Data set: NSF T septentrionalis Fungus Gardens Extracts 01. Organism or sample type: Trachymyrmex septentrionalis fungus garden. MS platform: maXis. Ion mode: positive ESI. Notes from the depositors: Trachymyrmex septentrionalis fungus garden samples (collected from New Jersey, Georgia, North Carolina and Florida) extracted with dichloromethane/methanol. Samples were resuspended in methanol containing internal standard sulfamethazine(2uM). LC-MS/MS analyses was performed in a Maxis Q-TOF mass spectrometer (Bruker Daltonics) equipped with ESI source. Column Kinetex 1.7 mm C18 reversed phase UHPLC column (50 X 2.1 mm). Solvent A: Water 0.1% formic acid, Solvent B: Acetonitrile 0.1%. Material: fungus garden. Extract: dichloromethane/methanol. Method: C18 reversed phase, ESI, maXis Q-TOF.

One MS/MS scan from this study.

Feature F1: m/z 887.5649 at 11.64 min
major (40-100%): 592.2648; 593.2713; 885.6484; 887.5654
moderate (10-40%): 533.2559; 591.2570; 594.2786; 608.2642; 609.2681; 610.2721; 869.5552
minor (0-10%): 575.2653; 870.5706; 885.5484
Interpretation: Ion C55H75N4O6+, likely [M+H]+ of C55H74N4O6; structure open. Likely class: Tetrapyrroles and derivatives. (p = 0.78).
Fragment ions: 575.2653 C35H35N4O4+ | 591.2570 C35H35N4O5+ | 592.2648 C35H36N4O5+• | 608.2642 C35H36N4O6+• | 609.2681 C35H37N4O6+ | 869.5552 C55H73N4O5+ loss of H2O | 887.5654 C55H75N4O6+ precursor
